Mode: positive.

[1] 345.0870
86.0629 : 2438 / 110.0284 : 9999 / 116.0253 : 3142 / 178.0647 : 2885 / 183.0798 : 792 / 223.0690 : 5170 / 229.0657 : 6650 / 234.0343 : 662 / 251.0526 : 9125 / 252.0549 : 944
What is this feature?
Tentative formulas, best first: C12H17N4O6S+ (score 0.12, explains 94%). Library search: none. Retention time: 160 s.

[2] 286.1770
86.0967 : 7006 "C5H12N+" / 110.0706 : 2722 "C5H8N3+" / 116.0707 : 9999 "C5H10NO2+" / 120.0794 : 1756 "C8H10N+" / 129.1026 : 1332 "C6H13N2O+" / 130.0643 : 2663 "C9H8N+" / 143.1170 : 2588 "C7H15N2O+" / 235.1151 : 1390 / 245.1267 : 2433 / 257.1468 : 1583 "C12H21N2O4+ (CH3N lost)"
What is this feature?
Likely formula C13H23N3O4 ([M+H]+, ion C13H24N3O4+). Confidence 0.83. Retention time: 113 s.
Candidates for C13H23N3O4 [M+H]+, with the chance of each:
CC(C)CC(N)C(=O)NCC(=O)N1CCCC1C(=O)O: 0.19
Ile-Gly-Pro, CCC(C)C(N)C(=O)NCC(=O)N1CCCC1C(=O)O: 0.15
Gly-Leu-Pro, CC(C)CC(NC(=O)CN)C(=O)N1CCCC1C(=O)O: 0.10
Gly-Ile-Pro, CCC(C)C(NC(=O)CN)C(=O)N1CCCC1C(=O)O: 0.07
Val-Ala-Pro, CC(NC(=O)C(N)C(C)C)C(=O)N1CCCC1C(=O)O: 0.05
none of these: 0.44

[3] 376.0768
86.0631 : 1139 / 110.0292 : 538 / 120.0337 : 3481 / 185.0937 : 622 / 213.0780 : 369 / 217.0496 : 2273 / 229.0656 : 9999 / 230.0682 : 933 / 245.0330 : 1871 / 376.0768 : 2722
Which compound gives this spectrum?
Tentative formulas, best first: C17H15FN3O4S+ (score 0.09, explains 94%). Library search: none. Retention time: 157 s.

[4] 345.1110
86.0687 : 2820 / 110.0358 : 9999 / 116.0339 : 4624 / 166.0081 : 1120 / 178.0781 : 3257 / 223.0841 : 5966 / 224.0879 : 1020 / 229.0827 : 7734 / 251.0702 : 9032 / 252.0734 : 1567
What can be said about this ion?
Fragments with one fitting formula: 116.0339 C4H6NO3+. Tentative formulas, best first: C14H21N2O6S+ (score 0.09, explains 94%). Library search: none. Retention time: 161 s.

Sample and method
Species named by the depositors: Escherichia coli
Instrument: maXis 4G
Study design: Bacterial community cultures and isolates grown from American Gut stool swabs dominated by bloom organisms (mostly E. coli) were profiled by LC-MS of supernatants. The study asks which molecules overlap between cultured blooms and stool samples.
Material: culture supernatant
Medium: tryptic soy broth
Extract: solid-phase extraction, methanol eluate
Project: AMG Bloom Attack
